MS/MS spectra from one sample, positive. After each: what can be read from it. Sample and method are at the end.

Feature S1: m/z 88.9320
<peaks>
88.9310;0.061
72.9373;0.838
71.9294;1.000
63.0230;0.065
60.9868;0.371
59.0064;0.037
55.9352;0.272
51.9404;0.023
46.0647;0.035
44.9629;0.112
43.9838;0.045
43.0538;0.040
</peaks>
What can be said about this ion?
Likely inorganic or metal-containing ion.

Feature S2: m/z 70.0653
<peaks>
70.0657;1.000 C4H8N+ precursor
68.0475;0.029
43.0550;0.128 C3H7+ (loss of HCN)
42.0335;0.048 C2H4N+ (loss of C2H4)
41.9992;0.026
41.0384;0.108 C3H5+ (loss of CH3N)
</peaks>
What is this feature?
Best ion formula, uncertain: C4H8N+. This spectrum alone may not be enough to confirm it.
Chance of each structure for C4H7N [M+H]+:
  Butyronitrile, CCCC#N 24%
  1-Pyrroline, C1=NCCC1 3%
  other 73%

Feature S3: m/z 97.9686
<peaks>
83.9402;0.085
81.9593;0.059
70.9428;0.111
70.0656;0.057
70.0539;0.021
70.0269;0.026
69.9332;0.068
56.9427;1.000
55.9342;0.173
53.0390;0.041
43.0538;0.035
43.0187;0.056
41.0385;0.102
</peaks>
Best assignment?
Likely inorganic or metal-containing ion.

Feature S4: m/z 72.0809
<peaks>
72.0823;0.195
70.0652;0.116
57.0576;0.804
56.0500;0.698 C3H6N+ (loss of CH4)
55.9566;0.136
55.9337;0.032
55.0545;0.537 C4H7+ (loss of NH3)
53.0380;0.066
44.0491;0.132 C2H6N+ (loss of C2H4)
44.0126;0.022
42.0343;1.000 C2H4N+ (loss of C2H6)
</peaks>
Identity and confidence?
C4H10N+; most likely C4H9N as [M+H]+. No structure assigned.

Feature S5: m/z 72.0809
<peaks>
72.0808;0.364 C4H10N+ precursor
70.0653;0.052
57.0574;1.000
56.8632;0.026
56.0501;0.502 C3H6N+ (loss of CH4)
55.9556;0.044
55.0544;0.371 C4H7+ (loss of NH3)
53.0394;0.109
44.0503;0.161 C2H6N+ (loss of C2H4)
42.0340;0.352 C2H4N+ (loss of C2H6)
</peaks>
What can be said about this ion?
C4H10N+; most likely C4H9N as [M+H]+. No structure assigned.

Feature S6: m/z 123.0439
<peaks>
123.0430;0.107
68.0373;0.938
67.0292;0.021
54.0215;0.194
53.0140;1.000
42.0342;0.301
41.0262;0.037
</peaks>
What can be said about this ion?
Best ion formula, uncertain: C7H7O2+. This spectrum alone may not be enough to confirm it. Much of the strong signal is not assigned to this ion.

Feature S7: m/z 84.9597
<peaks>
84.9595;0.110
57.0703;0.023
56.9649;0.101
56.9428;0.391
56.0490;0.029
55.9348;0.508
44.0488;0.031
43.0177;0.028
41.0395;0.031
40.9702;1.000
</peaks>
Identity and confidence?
Likely inorganic or metal-containing ion.

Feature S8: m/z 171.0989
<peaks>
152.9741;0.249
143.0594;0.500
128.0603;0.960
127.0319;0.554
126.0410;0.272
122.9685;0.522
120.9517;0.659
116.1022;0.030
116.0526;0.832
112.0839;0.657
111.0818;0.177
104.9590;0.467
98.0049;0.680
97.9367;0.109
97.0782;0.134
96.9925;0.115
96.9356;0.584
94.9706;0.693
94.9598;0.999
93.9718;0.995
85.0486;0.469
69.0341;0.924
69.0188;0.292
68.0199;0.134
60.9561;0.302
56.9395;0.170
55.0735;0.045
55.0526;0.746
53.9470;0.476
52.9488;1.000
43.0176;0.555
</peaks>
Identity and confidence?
Neutral losses: C2H7N to 126.0410.

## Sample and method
Sample origin: Homo sapiens
Instrument: 6545 Q-TOF LC/MS
Dose: 30 uL injection
Data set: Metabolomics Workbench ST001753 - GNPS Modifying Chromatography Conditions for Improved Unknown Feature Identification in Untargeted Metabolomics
